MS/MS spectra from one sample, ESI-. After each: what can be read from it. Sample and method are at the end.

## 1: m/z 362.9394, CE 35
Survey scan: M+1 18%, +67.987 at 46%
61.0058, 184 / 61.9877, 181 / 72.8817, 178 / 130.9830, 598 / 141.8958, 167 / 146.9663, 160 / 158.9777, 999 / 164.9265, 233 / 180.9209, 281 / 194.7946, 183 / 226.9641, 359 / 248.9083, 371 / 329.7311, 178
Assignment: Likely inorganic or metal-containing ion. Observed at 7.3 min.

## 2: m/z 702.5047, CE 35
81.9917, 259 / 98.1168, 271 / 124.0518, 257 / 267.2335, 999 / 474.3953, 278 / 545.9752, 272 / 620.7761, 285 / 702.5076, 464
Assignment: Ion formula probably C38H73NO8P-. The spectrum may be mixed. Observed at 7.4 min.
Fragment ions: 702.5076 precursor | 474.3953 C30H52NO3- | 267.2335 C17H31O2- | 81.9917 C3NO2-

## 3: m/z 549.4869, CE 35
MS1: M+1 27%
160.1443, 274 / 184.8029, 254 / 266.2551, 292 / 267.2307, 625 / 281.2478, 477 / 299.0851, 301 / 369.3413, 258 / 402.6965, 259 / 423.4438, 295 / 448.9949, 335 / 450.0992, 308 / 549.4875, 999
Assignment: Ion formula probably C35H65O4-. Observed at 7.4 min.

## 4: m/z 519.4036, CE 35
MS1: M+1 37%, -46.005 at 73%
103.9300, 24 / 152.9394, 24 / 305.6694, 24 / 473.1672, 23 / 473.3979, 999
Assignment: Ion formula probably C32H55O5-. Observed at 7.5 min.
Fragment ions: 473.3979 C31H53O3- loss of CH2O2

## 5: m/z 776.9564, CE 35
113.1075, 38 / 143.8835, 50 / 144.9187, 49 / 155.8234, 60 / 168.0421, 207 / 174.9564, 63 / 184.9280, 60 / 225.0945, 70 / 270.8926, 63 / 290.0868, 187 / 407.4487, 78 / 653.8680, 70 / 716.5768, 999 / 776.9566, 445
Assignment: Likely multiply charged ion. Another ion of the same compound would help confirm this. The spectrum may be mixed. Observed at 7.6 min.

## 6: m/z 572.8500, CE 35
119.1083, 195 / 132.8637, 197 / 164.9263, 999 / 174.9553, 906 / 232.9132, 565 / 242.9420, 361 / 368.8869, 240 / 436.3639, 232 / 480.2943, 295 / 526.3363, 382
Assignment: Likely inorganic or metal-containing ion. The spectrum may be mixed. Observed at 7.6 min.

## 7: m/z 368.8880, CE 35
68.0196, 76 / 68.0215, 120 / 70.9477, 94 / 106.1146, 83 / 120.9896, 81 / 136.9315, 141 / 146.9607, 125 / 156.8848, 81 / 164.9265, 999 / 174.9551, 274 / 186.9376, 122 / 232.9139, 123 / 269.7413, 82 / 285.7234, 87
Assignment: Likely inorganic or metal-containing ion. The spectrum may be mixed. Observed at 7.6 min.

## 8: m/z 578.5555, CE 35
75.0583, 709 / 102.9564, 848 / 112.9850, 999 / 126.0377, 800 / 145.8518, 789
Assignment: Likely inorganic or metal-containing ion. Observed at 7.8 min.

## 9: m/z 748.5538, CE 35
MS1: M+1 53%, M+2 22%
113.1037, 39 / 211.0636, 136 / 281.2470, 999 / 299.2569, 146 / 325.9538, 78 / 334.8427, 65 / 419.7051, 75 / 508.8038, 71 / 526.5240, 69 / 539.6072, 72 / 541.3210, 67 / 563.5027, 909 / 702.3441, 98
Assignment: Candidate ion formulas, none certain: C40H79NO9P- (58% of fragment height). Observed at 7.8 min.

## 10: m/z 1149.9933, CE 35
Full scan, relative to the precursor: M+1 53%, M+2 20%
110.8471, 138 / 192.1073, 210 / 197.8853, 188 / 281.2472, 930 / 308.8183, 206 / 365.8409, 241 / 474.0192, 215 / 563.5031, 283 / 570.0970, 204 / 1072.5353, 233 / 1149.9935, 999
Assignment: Ion formula probably C72H134NaO8-. Another ion of the same compound would help confirm this. Observed at 7.9 min.

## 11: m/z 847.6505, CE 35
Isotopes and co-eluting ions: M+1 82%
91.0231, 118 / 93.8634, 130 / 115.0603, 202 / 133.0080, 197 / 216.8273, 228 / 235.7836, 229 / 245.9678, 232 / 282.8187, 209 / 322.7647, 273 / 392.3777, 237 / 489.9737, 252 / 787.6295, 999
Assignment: Ion formula probably C46H92N2O9P-. This scan alone may not settle the call. Observed at 7.9 min.

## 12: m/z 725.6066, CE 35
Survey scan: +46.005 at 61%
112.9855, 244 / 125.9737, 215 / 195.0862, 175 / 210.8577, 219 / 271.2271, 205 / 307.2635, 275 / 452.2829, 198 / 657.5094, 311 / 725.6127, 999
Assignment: Ion formula probably C47H81O5-. This scan alone may not settle the call. Observed at 8.1 min.

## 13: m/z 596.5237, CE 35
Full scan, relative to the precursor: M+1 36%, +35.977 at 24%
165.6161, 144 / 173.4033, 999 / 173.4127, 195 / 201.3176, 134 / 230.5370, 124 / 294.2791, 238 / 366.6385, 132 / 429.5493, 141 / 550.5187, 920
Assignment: Ion formula C36H70NO5-; adduct and structure open. Some main peaks are unassigned, so the spectrum may be mixed. Observed at 8.1 min.

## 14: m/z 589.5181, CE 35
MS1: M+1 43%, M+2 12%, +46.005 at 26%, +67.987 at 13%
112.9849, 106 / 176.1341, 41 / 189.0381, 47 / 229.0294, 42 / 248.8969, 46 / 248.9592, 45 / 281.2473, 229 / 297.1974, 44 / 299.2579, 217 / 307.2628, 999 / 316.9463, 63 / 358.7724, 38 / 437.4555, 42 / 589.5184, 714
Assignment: Ion formula C38H69O4-; adduct and structure open. This scan alone may not settle the call. Observed at 8.1 min.
Fragment ions: 589.5184 precursor | 307.2628 C20H35O2- | 299.2579 C18H35O3- | 281.2473 C18H33O2-

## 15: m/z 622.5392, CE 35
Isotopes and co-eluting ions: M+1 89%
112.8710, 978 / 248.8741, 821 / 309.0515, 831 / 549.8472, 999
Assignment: Likely inorganic or metal-containing ion. Observed at 8.1 min.

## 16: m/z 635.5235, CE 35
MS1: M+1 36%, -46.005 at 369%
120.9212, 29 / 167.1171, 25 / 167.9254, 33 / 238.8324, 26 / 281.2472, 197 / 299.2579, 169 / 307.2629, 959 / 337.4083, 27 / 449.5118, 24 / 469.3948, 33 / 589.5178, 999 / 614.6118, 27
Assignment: Ion formula probably C39H71O6-. Another ion of the same compound would help confirm this. Observed at 8.1 min.
Fragment ions: 589.5178 C38H69O4- loss of CH2O2 | 307.2629 C20H35O2- | 299.2579 C18H35O3- | 281.2472 C18H33O2-

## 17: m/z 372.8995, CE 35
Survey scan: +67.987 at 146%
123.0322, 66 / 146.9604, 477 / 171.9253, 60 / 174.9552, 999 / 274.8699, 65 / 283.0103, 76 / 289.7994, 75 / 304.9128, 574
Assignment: Likely inorganic or metal-containing ion. Observed at 8.2 min.

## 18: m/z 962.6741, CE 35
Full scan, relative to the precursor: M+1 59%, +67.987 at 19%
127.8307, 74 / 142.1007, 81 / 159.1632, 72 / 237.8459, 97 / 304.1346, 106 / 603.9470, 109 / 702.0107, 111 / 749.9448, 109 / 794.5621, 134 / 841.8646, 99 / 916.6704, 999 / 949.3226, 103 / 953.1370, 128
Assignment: Ion formula probably C51H96NO15-. This scan alone may not settle the call. Observed at 8.2 min.
Fragment ions: 916.6704 C50H94NO13- loss of CH2O2 | 794.5621 C41H80NO13- | 304.1346 C20H18NO2-

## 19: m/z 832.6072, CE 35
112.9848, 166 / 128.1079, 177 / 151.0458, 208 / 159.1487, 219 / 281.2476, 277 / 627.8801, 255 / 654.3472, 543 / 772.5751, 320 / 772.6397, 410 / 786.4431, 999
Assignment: Ion formula C45H87NO10P-; adduct and structure open. This scan alone may not settle the call. Some main peaks are unassigned, so the spectrum may be mixed. The spectrum may be mixed. Observed at 8.3 min.

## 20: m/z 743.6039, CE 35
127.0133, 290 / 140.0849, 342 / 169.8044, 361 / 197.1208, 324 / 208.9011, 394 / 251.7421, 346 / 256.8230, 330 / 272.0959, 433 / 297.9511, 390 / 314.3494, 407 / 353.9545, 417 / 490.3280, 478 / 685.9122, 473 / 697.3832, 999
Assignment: Ion formula C42H84N2O6P-; adduct and structure open. Another ion of the same compound would help confirm this. Some main peaks are unassigned, so the spectrum may be mixed. Observed at 8.3 min.

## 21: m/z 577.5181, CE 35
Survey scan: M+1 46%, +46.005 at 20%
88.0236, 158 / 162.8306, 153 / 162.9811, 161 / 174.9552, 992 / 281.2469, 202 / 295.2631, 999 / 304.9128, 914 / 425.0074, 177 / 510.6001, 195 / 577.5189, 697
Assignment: Ion formula probably C37H69O4-. Some main peaks are unassigned, so the spectrum may be mixed. Observed at 8.3 min.

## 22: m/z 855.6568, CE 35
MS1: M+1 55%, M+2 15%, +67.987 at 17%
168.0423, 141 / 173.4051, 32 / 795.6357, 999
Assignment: [M+HCOO]- of SM 42:3;O2, C47H91N2O6P. Observed at 8.3 min.
Fragment ions: 795.6357 C46H88N2O6P- loss of C2H4O2 | 168.0423 C4H11NO4P-

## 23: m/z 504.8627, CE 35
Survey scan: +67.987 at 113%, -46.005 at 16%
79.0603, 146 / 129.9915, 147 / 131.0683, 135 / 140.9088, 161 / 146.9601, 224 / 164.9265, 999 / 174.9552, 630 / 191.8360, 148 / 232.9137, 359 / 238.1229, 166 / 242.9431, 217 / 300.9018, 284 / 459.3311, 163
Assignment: Likely inorganic or metal-containing ion. Observed at 8.4 min.

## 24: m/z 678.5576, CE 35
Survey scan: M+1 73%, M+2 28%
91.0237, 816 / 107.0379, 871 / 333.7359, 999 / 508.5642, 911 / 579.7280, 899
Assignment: Likely inorganic or metal-containing ion. Observed at 8.7 min.

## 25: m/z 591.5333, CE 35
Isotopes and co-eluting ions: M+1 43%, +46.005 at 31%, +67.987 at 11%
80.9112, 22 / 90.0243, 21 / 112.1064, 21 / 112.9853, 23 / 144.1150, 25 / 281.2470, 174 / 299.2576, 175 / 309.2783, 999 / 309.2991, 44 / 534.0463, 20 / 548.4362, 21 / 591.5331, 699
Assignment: C38H71O4-; most likely C38H72O4 as [M-H]-. No structure assigned. Observed at 8.7 min.
Structure candidates for C38H72O4 [M-H]-, most likely first: 12-[(Z)-icos-11-enoyl]oxyoctadecanoic acid, CCCCCCCCC=CCCCCCCCCCC(=O)OC(CCCCCC)CCCCCCCCCCC(=O)O, p=4% | 9-[(Z)-icos-11-enoyl]oxyoctadecanoic acid, CCCCCCCCC=CCCCCCCCCCC(=O)OC(CCCCCCCCC)CCCCCCCC(=O)O, p=3% | 11-[(Z)-icos-11-enoyl]oxyoctadecanoic acid, CCCCCCCCC=CCCCCCCCCCC(=O)OC(CCCCCCC)CCCCCCCCCC(=O)O, p=3% | something else, p=90%
Fragment ions: 591.5331 precursor | 309.2783 C20H37O2- | 299.2576 C18H35O3- | 281.2470 C18H33O2-

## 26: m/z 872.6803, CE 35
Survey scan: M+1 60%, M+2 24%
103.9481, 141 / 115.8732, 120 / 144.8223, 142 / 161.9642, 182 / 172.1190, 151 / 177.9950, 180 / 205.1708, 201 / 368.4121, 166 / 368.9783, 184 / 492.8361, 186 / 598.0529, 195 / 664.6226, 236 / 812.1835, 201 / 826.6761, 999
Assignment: Ion formula probably C49H94NO11-. Some main peaks are unassigned, so the spectrum may be mixed. Observed at 8.8 min.

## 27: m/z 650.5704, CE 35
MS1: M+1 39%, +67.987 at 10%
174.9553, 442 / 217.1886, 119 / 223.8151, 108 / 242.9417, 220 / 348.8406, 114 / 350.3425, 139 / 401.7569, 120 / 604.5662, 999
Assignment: Ion formula probably C40H76NO5-. Observed at 9.0 min.
Fragment ions: 604.5662 C39H74NO3- loss of CH2O2 | 350.3425 C23H44NO-

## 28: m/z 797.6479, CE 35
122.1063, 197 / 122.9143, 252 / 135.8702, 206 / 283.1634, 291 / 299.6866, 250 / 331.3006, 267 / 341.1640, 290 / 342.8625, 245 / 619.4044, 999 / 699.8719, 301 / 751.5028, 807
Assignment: Ion formula C46H90N2O6P-; adduct and structure open. Another ion of the same compound would help confirm this. Some main peaks are unassigned, so the spectrum may be mixed. The spectrum may be mixed. Observed at 9.1 min.

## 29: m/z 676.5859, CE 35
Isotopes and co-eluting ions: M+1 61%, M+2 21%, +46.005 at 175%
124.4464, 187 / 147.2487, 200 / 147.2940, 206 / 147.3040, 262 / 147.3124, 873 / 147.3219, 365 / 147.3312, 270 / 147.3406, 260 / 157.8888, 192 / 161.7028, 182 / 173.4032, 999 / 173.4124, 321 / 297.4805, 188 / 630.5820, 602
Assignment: Ion formula probably C42H78NO5-. This scan alone may not settle the call. Some main peaks are unassigned, so the spectrum may be mixed. Observed at 9.1 min.

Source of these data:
Species: Homo sapiens
Instrument: Obitrap ID-X Tribrid
Sample: method: HILIC, negative ESI, metabolomics; clinical group: deceased body donor; time: 790 days post-mortem; material: tibial bone; decomposition stage: Skeletonised
Data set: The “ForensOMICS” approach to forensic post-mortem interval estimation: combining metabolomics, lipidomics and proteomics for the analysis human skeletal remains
